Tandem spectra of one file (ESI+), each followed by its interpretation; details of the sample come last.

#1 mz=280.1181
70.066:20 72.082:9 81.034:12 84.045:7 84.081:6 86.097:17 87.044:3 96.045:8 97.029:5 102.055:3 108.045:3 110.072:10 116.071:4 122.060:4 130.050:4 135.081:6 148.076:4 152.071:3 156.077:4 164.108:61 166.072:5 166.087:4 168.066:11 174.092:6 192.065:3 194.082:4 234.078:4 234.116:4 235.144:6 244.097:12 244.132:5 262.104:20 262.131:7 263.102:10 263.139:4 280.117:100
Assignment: By mass alone: 164.108 C10H14NO+, 135.081 C9H11O+, 130.050 C5H8NO3+, 116.071 C5H10NO2+, 110.072 C5H8N3+, 108.045 C6H6NO+, 102.055 C4H8NO2+, 97.029 C5H5O2+, 96.045 C5H6NO+, 87.044 C4H7O2+, 86.097 C5H12N+, 84.081 C5H10N+, 84.045 C4H6NO+, 81.034 C5H5O+, 72.082 C4H10N+, 70.066 C4H8N+. Often a marker: 110.072 (histidine immonium), 86.097 (leucine or isoleucine immonium), 70.066 (proline immonium); isomers are possible. Retention time: 325 s.

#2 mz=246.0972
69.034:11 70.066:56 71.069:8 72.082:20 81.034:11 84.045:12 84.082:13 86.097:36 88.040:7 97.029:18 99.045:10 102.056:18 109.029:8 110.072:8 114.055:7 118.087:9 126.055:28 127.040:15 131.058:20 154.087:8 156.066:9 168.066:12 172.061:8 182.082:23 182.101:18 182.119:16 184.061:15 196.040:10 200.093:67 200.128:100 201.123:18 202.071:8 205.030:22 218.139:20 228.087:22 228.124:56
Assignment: Ion C10H16NO6+, likely [M+H]+ of C10H15NO6; structure open. Class: Carboxylic acids and derivatives. Retention time: 316 s.
Annotated peaks: 228.087 C10H14NO5+ (H2O lost); 200.093 C9H14NO4+ (CH2O2 lost); 184.061 C8H10NO4+ (C2H6O2 lost); 182.082 C9H12NO3+ (CH2O2 + H2O lost); 172.061 C7H10NO4+ (C3H6O2 lost); 168.066 C8H10NO3+ (C2H6O3 lost); 156.066 C7H10NO3+ (C3H6O3 lost); 154.087 C8H12NO2+ (C2H4O4 lost); 127.040 C6H7O3+ (C4H9NO3 lost); 126.055 C6H8NO2+ (C4H8O4 lost); 118.087 C5H12NO2+ (C5H4O4 lost); 114.055 C5H8NO2+ (C5H8O4 lost); 109.029 C6H5O2+ (C4H11NO4 lost); 102.056 C4H8NO2+ (C6H8O4 lost); 99.045 C5H7O2+ (C5H9NO4 lost); 97.029 C5H5O2+ (C5H11NO4 lost); 88.040 C3H6NO2+ (C7H10O4 lost); 86.097 C5H12N+ (C5H4O6 lost); 84.082 C5H10N+ (C5H6O6 lost); 84.045 C4H6NO+ (C6H10O5 lost); 81.034 C5H5O+ (C5H11NO5 lost); 72.082 C4H10N+ (C6H6O6 lost); 70.066 C4H8N+ (C6H8O6 lost); 69.034 C4H5O+ (C6H11NO5 lost)

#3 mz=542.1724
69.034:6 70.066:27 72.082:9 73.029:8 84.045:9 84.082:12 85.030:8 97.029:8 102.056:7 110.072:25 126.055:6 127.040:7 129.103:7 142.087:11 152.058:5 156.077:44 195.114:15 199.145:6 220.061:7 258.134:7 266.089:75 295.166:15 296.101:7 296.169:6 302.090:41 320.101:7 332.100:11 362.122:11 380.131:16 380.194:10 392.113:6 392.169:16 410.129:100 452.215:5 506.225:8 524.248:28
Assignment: By mass alone: 156.077 C6H10N3O2+, 142.087 C7H12NO2+, 129.103 C6H13N2O+, 127.040 C6H7O3+, 126.055 C6H8NO2+, 110.072 C5H8N3+, 97.029 C5H5O2+, 84.082 C5H10N+, 84.045 C4H6NO+, 73.029 C3H5O2+, 72.082 C4H10N+, 70.066 C4H8N+, 69.034 C4H5O+. Often a marker: 110.072 (histidine immonium), 70.066 (proline immonium); isomers are possible. Retention time: 325 s.

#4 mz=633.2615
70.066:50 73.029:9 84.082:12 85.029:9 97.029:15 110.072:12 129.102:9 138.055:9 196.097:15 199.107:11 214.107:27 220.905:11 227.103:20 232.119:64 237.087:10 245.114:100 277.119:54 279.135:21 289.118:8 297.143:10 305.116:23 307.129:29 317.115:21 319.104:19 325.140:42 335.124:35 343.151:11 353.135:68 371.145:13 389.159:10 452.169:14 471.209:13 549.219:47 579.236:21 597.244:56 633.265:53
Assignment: Ion formula probably C26H41N4O14+. Retention time: 315 s.
Annotated peaks: 633.265 precursor; 597.244 C26H37N4O12+ (2 H2O lost); 549.219 C24H37O14+ (C2H4N4 lost); 452.169 C20H26N3O9+ (C6H15NO5 lost); 353.135 C16H21N2O7+; 343.151 C15H23N2O7+; 335.124 C16H19N2O6+; 325.140 C15H21N2O6+; 317.115 C16H17N2O5+; 305.116 C15H17N2O5+; 279.135 C14H19N2O4+; 277.119 C14H17N2O4+; 245.114 C10H17N2O5+; 237.087 C11H13N2O4+; 232.119 C10H18NO5+; 227.103 C10H15N2O4+; 214.107 C8H14N4O3+•; 196.097 C10H14NO3+; 138.055 C7H8NO2+; 129.102 C6H13N2O+; 110.072 C5H8N3+; 97.029 C5H5O2+; 85.029 C4H5O2+; 84.082 C5H10N+; 73.029 C3H5O2+; 70.066 C4H8N+

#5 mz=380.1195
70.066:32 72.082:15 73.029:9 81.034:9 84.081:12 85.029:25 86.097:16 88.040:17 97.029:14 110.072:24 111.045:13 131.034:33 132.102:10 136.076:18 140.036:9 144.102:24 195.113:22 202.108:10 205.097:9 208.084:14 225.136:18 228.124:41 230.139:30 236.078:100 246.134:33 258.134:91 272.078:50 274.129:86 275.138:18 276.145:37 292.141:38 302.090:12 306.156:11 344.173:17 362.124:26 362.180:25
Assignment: By mass alone: 144.102 C7H14NO2+, 136.076 C8H10NO+, 132.102 C6H14NO2+, 111.045 C6H7O2+, 110.072 C5H8N3+, 97.029 C5H5O2+, 88.040 C3H6NO2+, 86.097 C5H12N+, 85.029 C4H5O2+, 84.081 C5H10N+, 81.034 C5H5O+, 73.029 C3H5O2+, 72.082 C4H10N+, 70.066 C4H8N+. Often a marker: 136.076 (tyrosine immonium), 110.072 (histidine immonium), 86.097 (leucine or isoleucine immonium); isomers are possible. Ranked ion formulas (unconfirmed): C15H18N5O7+ 0.30; C14H22NO11+ 0.13. Retention time: 317 s.

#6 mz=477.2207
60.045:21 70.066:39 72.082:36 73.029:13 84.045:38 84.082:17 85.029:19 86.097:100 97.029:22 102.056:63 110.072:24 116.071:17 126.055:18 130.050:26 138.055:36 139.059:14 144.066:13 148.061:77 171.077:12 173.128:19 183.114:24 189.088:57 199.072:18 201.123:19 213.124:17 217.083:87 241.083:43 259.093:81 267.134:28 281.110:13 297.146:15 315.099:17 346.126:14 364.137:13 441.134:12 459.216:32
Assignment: By mass alone: 171.077 C7H11N2O3+, 148.061 C5H10NO4+, 144.066 C6H10NO3+, 130.050 C5H8NO3+, 126.055 C6H8NO2+, 116.071 C5H10NO2+, 110.072 C5H8N3+, 102.056 C4H8NO2+, 97.029 C5H5O2+, 86.097 C5H12N+, 85.029 C4H5O2+, 84.082 C5H10N+, 84.045 C4H6NO+, 73.029 C3H5O2+, 72.082 C4H10N+, 70.066 C4H8N+. Often a marker: 110.072 (histidine immonium), 86.097 (leucine or isoleucine immonium), 84.082 (lysine or pipecolate immonium); isomers are possible. Retention time: 323 s.

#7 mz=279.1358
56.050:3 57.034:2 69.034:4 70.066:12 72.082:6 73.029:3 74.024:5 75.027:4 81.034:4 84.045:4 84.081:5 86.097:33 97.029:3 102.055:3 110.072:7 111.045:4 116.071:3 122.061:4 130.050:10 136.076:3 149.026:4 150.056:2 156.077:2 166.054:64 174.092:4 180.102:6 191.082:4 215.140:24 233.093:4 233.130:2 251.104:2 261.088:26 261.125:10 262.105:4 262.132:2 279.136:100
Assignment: By mass alone: 130.050 C5H8NO3+, 122.061 C7H8NO+, 111.045 C6H7O2+, 110.072 C5H8N3+, 86.097 C5H12N+, 84.081 C5H10N+, 84.045 C4H6NO+, 81.034 C5H5O+, 74.024 C2H4NO2+, 72.082 C4H10N+, 70.066 C4H8N+, 69.034 C4H5O+. Often a marker: 86.097 (leucine or isoleucine immonium), 70.066 (proline immonium); isomers are possible. Retention time: 323 s.

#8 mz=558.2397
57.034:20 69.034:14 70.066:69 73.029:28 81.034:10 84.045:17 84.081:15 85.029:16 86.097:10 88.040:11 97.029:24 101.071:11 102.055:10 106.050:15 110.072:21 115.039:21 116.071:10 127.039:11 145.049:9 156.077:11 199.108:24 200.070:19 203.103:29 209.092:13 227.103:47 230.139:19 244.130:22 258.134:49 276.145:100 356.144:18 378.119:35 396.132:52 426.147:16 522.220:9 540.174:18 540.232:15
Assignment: Neutral losses: H2O to 540.232. By mass alone: 156.077 C6H10N3O2+, 127.039 C6H7O3+, 116.071 C5H10NO2+, 115.039 C5H7O3+, 110.072 C5H8N3+, 106.050 C3H8NO3+, 102.055 C4H8NO2+, 101.071 C4H9N2O+, 97.029 C5H5O2+, 88.040 C3H6NO2+, 86.097 C5H12N+, 85.029 C4H5O2+, 84.081 C5H10N+, 84.045 C4H6NO+, 81.034 C5H5O+, 73.029 C3H5O2+, 70.066 C4H8N+, 69.034 C4H5O+, 57.034 C3H5O+. Often a marker: 110.072 (histidine immonium), 84.045 (glutamate or glutamine fragment), 70.066 (proline immonium); isomers are possible. Retention time: 317 s.

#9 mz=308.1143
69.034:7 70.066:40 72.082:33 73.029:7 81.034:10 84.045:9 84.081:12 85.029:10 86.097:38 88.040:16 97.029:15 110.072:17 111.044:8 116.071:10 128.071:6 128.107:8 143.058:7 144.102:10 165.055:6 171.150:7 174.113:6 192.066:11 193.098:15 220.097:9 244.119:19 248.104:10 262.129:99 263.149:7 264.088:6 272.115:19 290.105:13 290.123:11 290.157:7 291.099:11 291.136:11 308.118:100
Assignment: Neutral losses: H2O to 290.105. By mass alone: 144.102 C7H14NO2+, 128.107 C7H14NO+, 128.071 C6H10NO2+, 116.071 C5H10NO2+, 111.044 C6H7O2+, 110.072 C5H8N3+, 97.029 C5H5O2+, 88.040 C3H6NO2+, 86.097 C5H12N+, 85.029 C4H5O2+, 84.081 C5H10N+, 84.045 C4H6NO+, 81.034 C5H5O+, 73.029 C3H5O2+, 72.082 C4H10N+, 70.066 C4H8N+, 69.034 C4H5O+. Often a marker: 110.072 (histidine immonium), 86.097 (leucine or isoleucine immonium), 70.066 (proline immonium); isomers are possible. Retention time: 315 s.

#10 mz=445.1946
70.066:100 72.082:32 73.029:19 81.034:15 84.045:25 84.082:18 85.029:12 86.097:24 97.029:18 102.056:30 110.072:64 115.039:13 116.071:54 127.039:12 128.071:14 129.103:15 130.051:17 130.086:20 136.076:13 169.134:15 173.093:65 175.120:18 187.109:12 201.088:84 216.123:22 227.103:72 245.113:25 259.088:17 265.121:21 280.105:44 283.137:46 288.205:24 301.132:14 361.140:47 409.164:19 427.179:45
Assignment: By mass alone: 173.093 C7H13N2O3+, 169.134 C9H17N2O+, 136.076 C8H10NO+, 130.051 C5H8NO3+, 129.103 C6H13N2O+, 128.071 C6H10NO2+, 127.039 C6H7O3+, 116.071 C5H10NO2+, 115.039 C5H7O3+, 110.072 C5H8N3+, 102.056 C4H8NO2+, 97.029 C5H5O2+, 86.097 C5H12N+, 85.029 C4H5O2+, 84.082 C5H10N+, 84.045 C4H6NO+, 81.034 C5H5O+, 73.029 C3H5O2+, 72.082 C4H10N+, 70.066 C4H8N+. Often a marker: 110.072 (histidine immonium), 86.097 (leucine or isoleucine immonium), 84.082 (lysine or pipecolate immonium); isomers are possible. Retention time: 324 s.

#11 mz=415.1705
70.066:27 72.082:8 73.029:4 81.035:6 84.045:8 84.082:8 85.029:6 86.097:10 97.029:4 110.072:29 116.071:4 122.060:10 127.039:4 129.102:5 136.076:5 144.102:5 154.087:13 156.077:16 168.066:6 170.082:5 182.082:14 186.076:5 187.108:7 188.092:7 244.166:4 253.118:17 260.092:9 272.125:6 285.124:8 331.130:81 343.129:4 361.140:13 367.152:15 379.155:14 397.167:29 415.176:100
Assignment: Neutral losses: 3 H2O to 361.140, C6H10O5 to 253.118. By mass alone: 170.082 C8H12NO3+, 168.066 C8H10NO3+, 156.077 C6H10N3O2+, 154.087 C8H12NO2+, 144.102 C7H14NO2+, 136.076 C8H10NO+, 127.039 C6H7O3+, 122.060 C7H8NO+, 110.072 C5H8N3+, 97.029 C5H5O2+, 86.097 C5H12N+, 85.029 C4H5O2+, 84.082 C5H10N+, 84.045 C4H6NO+, 72.082 C4H10N+, 70.066 C4H8N+. Often a marker: 110.072 (histidine immonium), 70.066 (proline immonium); isomers are possible. Retention time: 323 s.

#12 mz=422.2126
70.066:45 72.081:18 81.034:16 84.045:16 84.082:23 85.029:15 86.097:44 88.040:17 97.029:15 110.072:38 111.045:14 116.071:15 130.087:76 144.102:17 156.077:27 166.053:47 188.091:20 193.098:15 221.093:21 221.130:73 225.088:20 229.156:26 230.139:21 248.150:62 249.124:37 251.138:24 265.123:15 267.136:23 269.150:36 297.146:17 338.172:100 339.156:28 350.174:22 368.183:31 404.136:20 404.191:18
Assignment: Neutral losses: 3 H2O to 368.183. By mass alone: 156.077 C6H10N3O2+, 144.102 C7H14NO2+, 130.087 C6H12NO2+, 116.071 C5H10NO2+, 111.045 C6H7O2+, 110.072 C5H8N3+, 97.029 C5H5O2+, 88.040 C3H6NO2+, 86.097 C5H12N+, 85.029 C4H5O2+, 84.082 C5H10N+, 84.045 C4H6NO+, 81.034 C5H5O+, 72.081 C4H10N+, 70.066 C4H8N+. Often a marker: 110.072 (histidine immonium), 86.097 (leucine or isoleucine immonium), 84.082 (lysine or pipecolate immonium); isomers are possible. Ranked ion formulas (unconfirmed): C17H32N3O9+ 0.14. Retention time: 324 s.

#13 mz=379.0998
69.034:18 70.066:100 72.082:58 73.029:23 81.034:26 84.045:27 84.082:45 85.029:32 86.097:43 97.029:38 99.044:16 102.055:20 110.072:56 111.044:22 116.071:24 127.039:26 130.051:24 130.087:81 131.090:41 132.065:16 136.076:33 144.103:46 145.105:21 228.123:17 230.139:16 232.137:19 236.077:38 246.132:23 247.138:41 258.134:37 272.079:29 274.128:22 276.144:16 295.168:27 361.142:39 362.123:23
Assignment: By mass alone: 144.103 C7H14NO2+, 136.076 C8H10NO+, 130.087 C6H12NO2+, 130.051 C5H8NO3+, 127.039 C6H7O3+, 116.071 C5H10NO2+, 110.072 C5H8N3+, 102.055 C4H8NO2+, 97.029 C5H5O2+, 86.097 C5H12N+, 85.029 C4H5O2+, 84.082 C5H10N+, 84.045 C4H6NO+, 81.034 C5H5O+, 73.029 C3H5O2+, 72.082 C4H10N+, 70.066 C4H8N+, 69.034 C4H5O+. Often a marker: 136.076 (tyrosine immonium), 110.072 (histidine immonium), 86.097 (leucine or isoleucine immonium); isomers are possible. Ranked ion formulas (unconfirmed): C14H15N6O7+ 0.09. Retention time: 316 s.

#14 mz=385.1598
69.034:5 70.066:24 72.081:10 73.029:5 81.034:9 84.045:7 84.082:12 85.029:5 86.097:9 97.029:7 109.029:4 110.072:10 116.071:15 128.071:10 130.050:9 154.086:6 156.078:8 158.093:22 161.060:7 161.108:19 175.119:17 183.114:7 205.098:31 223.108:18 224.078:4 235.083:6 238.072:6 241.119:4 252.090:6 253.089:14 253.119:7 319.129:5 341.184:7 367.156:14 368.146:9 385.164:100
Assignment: Ion formula probably C17H25N2O8+. Another ion of the same compound would help confirm this. Retention time: 322 s.
Annotated peaks: 385.164 precursor; 319.129 C16H19N2O5+ (CH6O3 lost); 253.119 C12H17N2O4+ (C5H8O4 lost); 252.090 C15H12N2O2+•; 241.119 C11H17N2O4+ (C6H8O4 lost); 238.072 C11H12NO5+ (C6H13NO3 lost); 235.083 C9H15O7+ (C8H10N2O lost); 224.078 C7H14NO7+ (C10H11NO lost); 205.098 C11H13N2O2+ (C6H12O6 lost); 183.114 C9H15N2O2+; 161.108 C10H13N2+; 161.060 C10H9O2+; 154.086 C8H12NO2+; 130.050 C5H8NO3+; 128.071 C6H10NO2+; 116.071 C5H10NO2+; 109.029 C6H5O2+; 97.029 C5H5O2+; 86.097 C5H12N+; 85.029 C4H5O2+; 84.082 C5H10N+; 84.045 C4H6NO+; 81.034 C5H5O+; 73.029 C3H5O2+; 72.081 C4H10N+; 70.066 C4H8N+; 69.034 C4H5O+

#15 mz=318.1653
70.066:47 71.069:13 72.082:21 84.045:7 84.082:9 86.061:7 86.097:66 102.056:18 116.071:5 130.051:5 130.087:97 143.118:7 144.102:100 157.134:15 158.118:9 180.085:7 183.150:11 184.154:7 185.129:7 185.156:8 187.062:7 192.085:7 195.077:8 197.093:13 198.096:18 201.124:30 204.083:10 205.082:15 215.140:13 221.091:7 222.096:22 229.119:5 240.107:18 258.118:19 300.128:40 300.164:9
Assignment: Ion formula probably C13H24N3O6+. Retention time: 316 s.
Annotated peaks: 229.119 C10H17N2O4+ (C3H7NO2 lost); 215.140 C10H19N2O3+ (C3H5NO3 lost); 205.082 C7H13N2O5+ (C6H11NO lost); 201.124 C9H17N2O3+ (C4H7NO3 lost); 197.093 C9H13N2O3+ (C4H11NO3 lost); 185.129 C9H17N2O2+ (C4H7NO4 lost); 183.150 C10H19N2O+ (C3H5NO5 lost); 158.118 C8H16NO2+ (C5H8N2O4 lost); 157.134 C8H17N2O+ (C5H7NO5 lost); 144.102 C7H14NO2+ (C6H10N2O4 lost); 143.118 C7H15N2O+ (C6H9NO5 lost); 130.087 C6H12NO2+ (C7H12N2O4 lost); 130.051 C5H8NO3+ (C8H16N2O3 lost); 116.071 C5H10NO2+; 102.056 C4H8NO2+; 86.097 C5H12N+; 86.061 C4H8NO+; 84.082 C5H10N+; 84.045 C4H6NO+; 72.082 C4H10N+; 70.066 C4H8N+

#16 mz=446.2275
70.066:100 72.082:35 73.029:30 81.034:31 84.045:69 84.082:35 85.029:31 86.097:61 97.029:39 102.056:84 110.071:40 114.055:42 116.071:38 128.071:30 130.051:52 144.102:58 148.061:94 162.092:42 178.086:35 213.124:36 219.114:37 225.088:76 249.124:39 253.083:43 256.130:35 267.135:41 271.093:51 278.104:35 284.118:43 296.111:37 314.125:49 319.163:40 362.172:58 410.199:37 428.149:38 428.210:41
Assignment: By mass alone: 148.061 C5H10NO4+, 144.102 C7H14NO2+, 130.051 C5H8NO3+, 128.071 C6H10NO2+, 116.071 C5H10NO2+, 114.055 C5H8NO2+, 110.071 C5H8N3+, 102.056 C4H8NO2+, 97.029 C5H5O2+, 86.097 C5H12N+, 85.029 C4H5O2+, 84.082 C5H10N+, 84.045 C4H6NO+, 81.034 C5H5O+, 73.029 C3H5O2+, 72.082 C4H10N+, 70.066 C4H8N+. Often a marker: 110.071 (histidine immonium), 86.097 (leucine or isoleucine immonium), 84.082 (lysine or pipecolate immonium); isomers are possible. Ranked ion formulas (unconfirmed): C23H32N3O6+ 0.12. Retention time: 315 s.

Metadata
Source given for the study: cereal vinegar sediment (food)
Mass spectrometer: Q Exactive HF-X
Study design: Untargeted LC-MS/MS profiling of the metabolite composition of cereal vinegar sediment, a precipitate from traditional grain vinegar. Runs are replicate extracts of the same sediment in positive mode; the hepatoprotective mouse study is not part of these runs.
This injection: material: cereal vinegar sediment; method: positive mode, HSS T3, Q Exactive HF-X; extract: 80% methanol
Project: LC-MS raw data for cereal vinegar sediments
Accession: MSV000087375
